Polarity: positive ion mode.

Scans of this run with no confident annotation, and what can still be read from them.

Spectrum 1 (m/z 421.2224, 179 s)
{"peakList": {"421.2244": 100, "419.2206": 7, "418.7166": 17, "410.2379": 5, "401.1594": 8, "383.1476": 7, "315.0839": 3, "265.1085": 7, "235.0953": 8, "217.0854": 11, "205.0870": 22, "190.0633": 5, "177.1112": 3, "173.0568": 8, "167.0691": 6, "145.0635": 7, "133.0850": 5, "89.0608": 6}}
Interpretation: Best ion formula, uncertain: C18H38NaO7S+. This spectrum alone may not be enough to confirm it.

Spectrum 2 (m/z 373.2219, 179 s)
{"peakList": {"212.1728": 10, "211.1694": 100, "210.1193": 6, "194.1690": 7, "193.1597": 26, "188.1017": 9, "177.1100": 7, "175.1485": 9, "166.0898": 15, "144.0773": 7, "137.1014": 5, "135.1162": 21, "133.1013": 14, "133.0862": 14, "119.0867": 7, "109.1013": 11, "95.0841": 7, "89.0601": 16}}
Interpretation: Tentatively CC1=C(CCC(C)OC2OC(CO)C(O)C(O)C2O)C(C)(C)CC(=O)C1 or a related isomer (C19H32O7, [M+H]+). Likely class: Fatty Acyls.
Peak assignments: 211.1694 = C13H23O2+; 175.1485 = C13H19+; 135.1162 = C10H15+; 133.1013 = C10H13+; 133.0862 = C6H13O3+; 109.1013 = C8H13+; 89.0601 = C4H9O2+
Possible structures for C19H32O7 [M+H]+ (probability): CC1=C(CCC(C)OC2OC(CO)C(O)C(O)C2O)C(C)(C)CC(=O)C1: 0.51; something else: 0.49

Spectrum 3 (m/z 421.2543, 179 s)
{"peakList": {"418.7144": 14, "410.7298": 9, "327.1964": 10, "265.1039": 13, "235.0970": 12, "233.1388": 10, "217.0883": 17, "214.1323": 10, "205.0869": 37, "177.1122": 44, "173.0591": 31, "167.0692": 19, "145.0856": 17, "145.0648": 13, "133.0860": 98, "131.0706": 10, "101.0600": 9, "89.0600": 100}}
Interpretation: By mass alone: 145.0856 C7H13O3+, 133.0860 C6H13O3+, 131.0706 C6H11O3+, 101.0600 C5H9O2+, 89.0600 C4H9O2+. Commonly read as 133.0860 (polyethylene glycol unit), 89.0600 (polyethylene glycol unit), though other structures fit. Tentative formulas, best first: C19H37N2O8+ 0.37. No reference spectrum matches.

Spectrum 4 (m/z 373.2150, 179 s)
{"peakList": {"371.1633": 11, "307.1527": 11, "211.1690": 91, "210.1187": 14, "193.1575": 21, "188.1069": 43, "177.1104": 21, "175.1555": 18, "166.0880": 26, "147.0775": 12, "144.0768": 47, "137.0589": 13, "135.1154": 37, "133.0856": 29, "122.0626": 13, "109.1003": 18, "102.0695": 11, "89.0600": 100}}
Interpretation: By mass alone: 133.0856 C6H13O3+, 109.1003 C8H13+, 89.0600 C4H9O2+. Commonly read as 133.0856 (polyethylene glycol unit), 89.0600 (polyethylene glycol unit), though other structures fit. Formula: undetermined. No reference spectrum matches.

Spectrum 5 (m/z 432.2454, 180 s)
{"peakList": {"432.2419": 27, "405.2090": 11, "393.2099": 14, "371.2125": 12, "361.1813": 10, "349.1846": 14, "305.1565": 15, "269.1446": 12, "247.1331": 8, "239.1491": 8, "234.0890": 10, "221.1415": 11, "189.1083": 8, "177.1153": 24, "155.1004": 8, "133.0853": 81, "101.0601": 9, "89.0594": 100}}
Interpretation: By mass alone: 101.0601 C5H9O2+, 89.0594 C4H9O2+. Commonly read as 89.0594 (polyethylene glycol unit), though other structures fit. Formula: undetermined. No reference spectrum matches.

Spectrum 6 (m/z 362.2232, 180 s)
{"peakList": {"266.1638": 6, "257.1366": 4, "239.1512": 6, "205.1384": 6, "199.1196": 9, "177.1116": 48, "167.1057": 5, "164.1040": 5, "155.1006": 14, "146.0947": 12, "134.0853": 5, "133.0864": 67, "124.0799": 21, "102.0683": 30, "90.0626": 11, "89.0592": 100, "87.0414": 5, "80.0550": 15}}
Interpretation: By mass alone: 133.0864 C6H13O3+, 89.0592 C4H9O2+. Commonly read as 133.0864 (polyethylene glycol unit), 89.0592 (polyethylene glycol unit), though other structures fit. Formula: undetermined. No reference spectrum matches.

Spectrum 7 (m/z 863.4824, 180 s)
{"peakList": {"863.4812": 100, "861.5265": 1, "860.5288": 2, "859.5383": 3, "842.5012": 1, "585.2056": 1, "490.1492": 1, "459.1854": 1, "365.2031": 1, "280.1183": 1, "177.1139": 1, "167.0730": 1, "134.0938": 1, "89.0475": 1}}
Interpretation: Best ion formula, uncertain: C37H76NaO20+. Another ion of the same compound would help confirm this.

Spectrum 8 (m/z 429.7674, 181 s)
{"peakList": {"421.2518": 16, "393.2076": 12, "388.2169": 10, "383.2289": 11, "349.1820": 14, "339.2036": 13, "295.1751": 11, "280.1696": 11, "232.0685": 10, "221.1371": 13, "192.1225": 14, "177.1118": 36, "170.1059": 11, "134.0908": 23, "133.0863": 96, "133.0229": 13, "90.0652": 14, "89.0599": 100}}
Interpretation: By mass alone: 133.0863 C6H13O3+, 89.0599 C4H9O2+. Commonly read as 133.0863 (polyethylene glycol unit), 89.0599 (polyethylene glycol unit), though other structures fit. Formula: undetermined. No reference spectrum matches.
